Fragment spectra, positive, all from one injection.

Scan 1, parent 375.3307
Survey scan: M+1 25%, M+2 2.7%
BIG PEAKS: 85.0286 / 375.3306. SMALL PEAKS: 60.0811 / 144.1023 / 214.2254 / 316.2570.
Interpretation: Fragments with one fitting formula: 85.0286 C4H5O2+, 60.0811 C3H10N+. No confident formula. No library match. RT = 3.7 min Energy setting: 30.

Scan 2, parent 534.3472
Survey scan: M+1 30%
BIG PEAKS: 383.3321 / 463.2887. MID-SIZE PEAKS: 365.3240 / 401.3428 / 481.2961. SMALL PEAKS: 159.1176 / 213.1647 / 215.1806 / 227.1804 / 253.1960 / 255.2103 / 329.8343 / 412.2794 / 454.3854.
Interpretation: Ion C27H52NO7S+, likely [M+NH4]+ of C27H48O7S; structure open. RT = 3.6 min Energy setting: 30.

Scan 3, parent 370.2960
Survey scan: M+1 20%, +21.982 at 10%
BIG PEAKS: 85.0286 [C4H5O2+] / 370.2960 [precursor]. MID-SIZE PEAKS: 60.0811 [C3H10N+]. SMALL PEAKS: 69.0699 / 144.1023 / 167.1807 / 191.1796 / 209.1903 / 311.2226 [C18H31O4+].
Interpretation: Ion C21H40NO4+, likely [M]+ of C21H40NO4; structure open. Estimated probability 0.89. RT = 3.7 min Energy setting: 30.

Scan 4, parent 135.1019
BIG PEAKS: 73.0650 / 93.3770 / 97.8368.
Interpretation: The ion is C6H15O3+. This scan alone may not settle the call. RT = 3.5 min Energy setting: 30.

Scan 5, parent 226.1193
BIG PEAKS: 209.0927 [C10H13N2O3+]. MID-SIZE PEAKS: 70.0653 [C4H8N+] / 81.0701 [C6H9+] / 95.0857 [C7H11+] / 173.1331 / 181.0980 [C9H13N2O2+]. SMALL PEAKS: 67.0545 [C5H7+] / 83.0857 [C6H11+] / 93.0701 [C7H9+] / 107.0857 [C8H11+] / 131.0861 / 163.1484 / 191.1436 / 209.1542.
Interpretation: Ion C10H16N3O3+, likely [M+H]+ of C10H15N3O3; structure open. Estimated probability 0.87. The spectrum may be mixed. RT = 3.6 min Energy setting: 30.
Possible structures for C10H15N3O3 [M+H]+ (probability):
  5-oxo-N-(pyrrolidine-2-carbonyl)pyrrolidine-2-carboxamide, O=C1CCC(C(=O)NC(=O)C2CCCN2)N1 (9%)
  NC(=O)C1CCCN1C(=O)C1CCC(=O)N1 (5%)
  NC(=O)CCC1NC(=O)C2CCCN2C1=O (in silico) (4%)
  something else (82%)

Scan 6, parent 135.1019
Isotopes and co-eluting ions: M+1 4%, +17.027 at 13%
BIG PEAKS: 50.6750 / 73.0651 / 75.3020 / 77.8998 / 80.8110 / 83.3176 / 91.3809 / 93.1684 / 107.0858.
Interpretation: Ion C6H15O3+, likely [M+H]+ of C6H14O3; structure open. Much of the strong signal is not assigned to this ion. RT = 3.7 min Energy setting: 30.

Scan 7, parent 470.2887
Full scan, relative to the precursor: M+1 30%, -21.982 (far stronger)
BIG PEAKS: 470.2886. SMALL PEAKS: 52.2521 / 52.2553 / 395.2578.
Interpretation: Ion formula probably C26H41NNaO5+. This scan alone may not settle the call. RT = 3.8 min Energy setting: 30.

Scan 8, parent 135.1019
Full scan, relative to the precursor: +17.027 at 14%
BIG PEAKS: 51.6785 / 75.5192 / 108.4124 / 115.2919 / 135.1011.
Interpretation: The ion is C6H15O3+. This scan alone may not settle the call. Much of the strong signal is not assigned to this ion. RT = 3.6 min Energy setting: 30.

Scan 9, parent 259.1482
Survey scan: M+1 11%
BIG PEAKS: 86.0963 [C5H12N+]. MID-SIZE PEAKS: 51.3774 / 54.8256 / 114.0915 [C6H12NO+] / 116.4490.
Interpretation: The ion is C12H23N2O2S+. Another ion of the same compound would help confirm this. Estimated probability 0.96. RT = 3.5 min Energy setting: 30.

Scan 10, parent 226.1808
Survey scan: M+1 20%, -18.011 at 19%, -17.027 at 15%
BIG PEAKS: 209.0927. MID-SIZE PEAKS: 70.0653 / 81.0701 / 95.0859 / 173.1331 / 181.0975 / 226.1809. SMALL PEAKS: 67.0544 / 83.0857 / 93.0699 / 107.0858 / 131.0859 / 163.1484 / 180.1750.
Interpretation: The ion is C13H24NO2+. This scan alone may not settle the call. RT = 3.6 min Energy setting: 30.

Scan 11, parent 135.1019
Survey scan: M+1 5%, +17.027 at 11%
BIG PEAKS: 66.2805 / 73.0650 [C4H9O+].
Interpretation: Ion C6H15O3+, likely [M+H]+ of C6H14O3; structure open. This scan alone may not settle the call. Estimated probability 0.80. RT = 3.8 min Energy setting: 30.
Possible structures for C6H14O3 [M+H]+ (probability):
  2-(2-Ethoxyethoxy)ethanol, CCOCCOCCO (29%)
  1-methoxy-2-(methoxymethoxy)propane, COCOC(C)COC (4%)
  something else (67%)

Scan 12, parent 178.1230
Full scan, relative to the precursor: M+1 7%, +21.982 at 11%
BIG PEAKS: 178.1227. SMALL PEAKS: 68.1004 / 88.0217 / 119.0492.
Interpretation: Ion formula probably C11H16NO+. This scan alone may not settle the call. RT = 3.9 min Energy setting: 30.

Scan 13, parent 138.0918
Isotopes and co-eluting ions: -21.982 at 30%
BIG PEAKS: 138.0918 [precursor]. SMALL PEAKS: 76.2116 / 105.3156 / 109.0522 [C6H7NO+•] / 110.0604 [C6H8NO+].
Interpretation: Ion C8H12NO+, likely [M+H]+ of C8H11NO; structure open. Estimated probability 0.97. RT = 3.6 min Energy setting: 30.
Possible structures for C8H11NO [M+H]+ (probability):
  p-phenetidine, CCOc1ccc(N)cc1 (11%)
  4-(ethylamino)phenol, CCNc1ccc(O)cc1 (5%)
  2-(ethylamino)phenol, CCNc1ccccc1O (3%)
  something else (81%)

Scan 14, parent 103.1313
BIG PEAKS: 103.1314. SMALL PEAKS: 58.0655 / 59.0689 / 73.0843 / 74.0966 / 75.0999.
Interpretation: The ion is C6H16N+. What was isolated is the M+1 isotope of that ion. RT = 3.8 min Energy setting: 30.

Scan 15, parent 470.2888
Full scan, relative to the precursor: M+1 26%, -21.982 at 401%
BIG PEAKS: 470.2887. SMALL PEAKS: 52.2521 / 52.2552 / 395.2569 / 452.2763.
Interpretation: Ion C26H41NNaO5+, likely [M+Na]+ of C26H41NO5; structure open. RT = 3.7 min Energy setting: 30.

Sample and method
Source: Homo sapiens
Acquired on: Thermo Q Exactive Plus Orbitrap
This injection: time: time point 4; method: HILIC, positive mode; material: jejunum lumen supernatant; factor: Time point 4
Dataset: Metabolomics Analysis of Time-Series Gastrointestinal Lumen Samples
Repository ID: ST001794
